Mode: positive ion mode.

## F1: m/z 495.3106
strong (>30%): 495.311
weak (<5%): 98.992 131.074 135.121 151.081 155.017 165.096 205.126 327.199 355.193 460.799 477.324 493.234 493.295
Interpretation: Best ion formula, uncertain: C26H43N2O7+. This scan alone may not settle the call. Retention 7.1 min.

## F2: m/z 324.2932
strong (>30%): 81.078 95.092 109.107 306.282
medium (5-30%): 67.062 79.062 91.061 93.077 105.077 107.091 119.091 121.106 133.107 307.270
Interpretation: The ion is C20H38NO2+. This scan alone may not settle the call. Some main peaks are unassigned, so the spectrum may be mixed. Retention 7.2 min.

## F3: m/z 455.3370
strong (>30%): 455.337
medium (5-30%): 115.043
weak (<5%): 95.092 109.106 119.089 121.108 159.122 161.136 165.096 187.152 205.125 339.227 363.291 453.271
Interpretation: Best ion formula, uncertain: C24H48NaO6+. This scan alone may not settle the call. Retention 7.2 min.

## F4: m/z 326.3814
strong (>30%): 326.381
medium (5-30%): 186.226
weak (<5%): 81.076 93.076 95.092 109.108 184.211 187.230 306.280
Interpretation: Best ion formula, uncertain: C22H48N+. This scan alone may not settle the call. Retention 7.3 min.

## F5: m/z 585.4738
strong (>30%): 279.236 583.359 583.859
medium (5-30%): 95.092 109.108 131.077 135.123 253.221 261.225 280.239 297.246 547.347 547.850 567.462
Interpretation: Best ion formula, uncertain: C34H65O7+. This scan alone may not settle the call. Retention 7.4 min.

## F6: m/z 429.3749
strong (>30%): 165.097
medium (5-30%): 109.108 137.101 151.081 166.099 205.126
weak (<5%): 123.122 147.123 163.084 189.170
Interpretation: The ion is C29H49O2+. This scan alone may not settle the call. Some main peaks are unassigned, so the spectrum may be mixed. Retention 7.4 min.

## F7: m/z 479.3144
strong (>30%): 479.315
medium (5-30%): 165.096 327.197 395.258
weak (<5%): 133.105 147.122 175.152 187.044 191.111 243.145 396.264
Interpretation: Likely formula C29H44O4 ([M+Na]+, ion C29H44NaO4+). Retention 7.5 min.

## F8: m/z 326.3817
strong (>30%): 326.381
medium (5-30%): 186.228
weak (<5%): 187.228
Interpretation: The ion is C22H48N+. This scan alone may not settle the call. Retention 7.5 min.

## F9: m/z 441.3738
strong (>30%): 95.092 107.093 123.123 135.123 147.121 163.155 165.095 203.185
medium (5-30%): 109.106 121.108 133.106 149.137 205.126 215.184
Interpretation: Best ion formula, uncertain: C30H49O2+. Some main peaks are unassigned, so the spectrum may be mixed. Retention 7.6 min.

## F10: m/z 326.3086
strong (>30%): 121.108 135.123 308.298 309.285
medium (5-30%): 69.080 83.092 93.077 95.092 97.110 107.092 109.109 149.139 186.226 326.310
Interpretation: Likely formula C20H39NO2 ([M+H]+, ion C20H40NO2+). Retention 7.6 min.

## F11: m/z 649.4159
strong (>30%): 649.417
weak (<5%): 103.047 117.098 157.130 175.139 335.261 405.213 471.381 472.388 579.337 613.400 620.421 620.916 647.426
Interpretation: Neutral losses: 2 H2O to 613.400. No formula scored well. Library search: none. Retention 7.7 min.

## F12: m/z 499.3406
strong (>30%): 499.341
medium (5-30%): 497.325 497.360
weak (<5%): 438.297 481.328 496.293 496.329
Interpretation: Likely formula C29H48O5 ([M+Na]+, ion C29H48NaO5+). Retention 8.0 min.

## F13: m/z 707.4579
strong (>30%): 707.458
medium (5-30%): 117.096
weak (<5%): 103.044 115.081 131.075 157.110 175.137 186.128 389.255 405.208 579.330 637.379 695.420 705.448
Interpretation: Best ion formula, uncertain: C34H68NaO13+. This scan alone may not settle the call. Retention 8.1 min.

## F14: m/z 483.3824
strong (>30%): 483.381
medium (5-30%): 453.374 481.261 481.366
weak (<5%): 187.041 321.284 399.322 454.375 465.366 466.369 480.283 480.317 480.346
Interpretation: Best ion formula, uncertain: C30H52NaO3+. This scan alone may not settle the call. Retention 8.1 min.

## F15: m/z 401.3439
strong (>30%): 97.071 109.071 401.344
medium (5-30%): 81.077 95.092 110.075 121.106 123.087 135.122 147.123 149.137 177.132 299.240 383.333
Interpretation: Likely formula C27H44O2 ([M+H]+, ion C27H45O2+). Some main peaks are unassigned, so the spectrum may be mixed. Retention 8.1 min.

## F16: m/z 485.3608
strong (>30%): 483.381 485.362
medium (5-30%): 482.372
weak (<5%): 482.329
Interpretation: The ion is C29H50NaO4+. Another ion of the same compound would help confirm this. Retention 8.2 min.

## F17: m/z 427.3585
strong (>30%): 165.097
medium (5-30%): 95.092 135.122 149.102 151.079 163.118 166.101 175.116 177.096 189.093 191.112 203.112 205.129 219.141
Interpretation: Best ion formula, uncertain: C29H47O2+. This scan alone may not settle the call. Some main peaks are unassigned, so the spectrum may be mixed. Retention 8.2 min.

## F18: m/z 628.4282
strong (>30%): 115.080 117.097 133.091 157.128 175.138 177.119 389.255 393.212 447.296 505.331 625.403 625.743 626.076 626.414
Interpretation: Reads as siloxane background ion. This scan alone may not settle the call. Retention 8.9 min.

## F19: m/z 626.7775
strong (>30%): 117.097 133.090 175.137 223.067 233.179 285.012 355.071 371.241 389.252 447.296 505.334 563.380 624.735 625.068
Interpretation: Reads as siloxane background ion. Retention 9.0 min.

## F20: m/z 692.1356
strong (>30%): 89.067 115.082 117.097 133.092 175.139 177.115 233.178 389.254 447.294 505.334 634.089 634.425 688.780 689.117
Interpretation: Tentative formulas, best first: C34H25F3N3O8S+ (47% of fragment height). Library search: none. Retention 9.0 min.

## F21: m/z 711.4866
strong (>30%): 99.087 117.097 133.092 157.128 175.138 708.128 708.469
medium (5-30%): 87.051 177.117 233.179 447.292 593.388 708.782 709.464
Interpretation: No formula scored well. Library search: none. Retention 9.2 min.

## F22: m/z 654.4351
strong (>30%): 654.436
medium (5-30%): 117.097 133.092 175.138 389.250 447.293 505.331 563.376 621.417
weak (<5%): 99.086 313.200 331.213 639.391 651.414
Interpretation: Neutral losses: C3H9NO2 to 563.376. No formula scored well. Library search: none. Retention 9.3 min.

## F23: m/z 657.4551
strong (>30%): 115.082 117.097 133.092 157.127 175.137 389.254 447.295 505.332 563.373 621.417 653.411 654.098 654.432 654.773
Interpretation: Best ion formula, uncertain: C34H66NaO10+. The call may need more than this one scan. Some main peaks are unassigned, so the spectrum may be mixed. Retention 9.5 min.

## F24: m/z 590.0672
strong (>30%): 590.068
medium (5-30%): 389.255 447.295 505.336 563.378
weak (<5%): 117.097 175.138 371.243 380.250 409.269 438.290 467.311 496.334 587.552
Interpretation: Reads as inorganic or metal-containing ion. This scan alone may not settle the call. Retention 10.1 min.

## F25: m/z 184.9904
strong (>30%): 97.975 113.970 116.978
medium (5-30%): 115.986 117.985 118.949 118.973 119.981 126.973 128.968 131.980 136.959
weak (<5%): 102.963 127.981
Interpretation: Reads as inorganic or metal-containing ion. Retention 12.4 min.

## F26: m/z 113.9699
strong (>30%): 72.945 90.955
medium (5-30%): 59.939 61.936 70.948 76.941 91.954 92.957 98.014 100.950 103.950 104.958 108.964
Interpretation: Reads as inorganic or metal-containing ion. Retention 12.4 min.

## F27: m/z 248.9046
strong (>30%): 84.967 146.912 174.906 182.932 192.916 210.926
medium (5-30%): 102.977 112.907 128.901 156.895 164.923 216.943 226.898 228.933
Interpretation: Reads as inorganic or metal-containing ion. Retention 12.4 min.

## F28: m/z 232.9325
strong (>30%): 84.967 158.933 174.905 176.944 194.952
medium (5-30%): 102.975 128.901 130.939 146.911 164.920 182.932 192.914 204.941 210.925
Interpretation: Reads as inorganic or metal-containing ion. Retention 12.5 min.

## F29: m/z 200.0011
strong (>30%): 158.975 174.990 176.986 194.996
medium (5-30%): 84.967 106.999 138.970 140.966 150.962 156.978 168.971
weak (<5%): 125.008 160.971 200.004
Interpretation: Reads as inorganic or metal-containing ion. Retention 12.5 min.

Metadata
Source: Mus musculus
Instrument: impact
Study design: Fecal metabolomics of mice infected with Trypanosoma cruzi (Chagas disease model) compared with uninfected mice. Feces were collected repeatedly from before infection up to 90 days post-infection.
Time: day 10 post-infection
Method: LC-MS C18 positive ESI, maXis Impact
Extract: 50% methanol
Material: feces
Infection phase: post
Health: Chagas disease (infected)
Latitude and longitude as deposited: 32.84 N, 117.26 W
Treatment: Trypanosoma cruzi infection (CL+Luc)
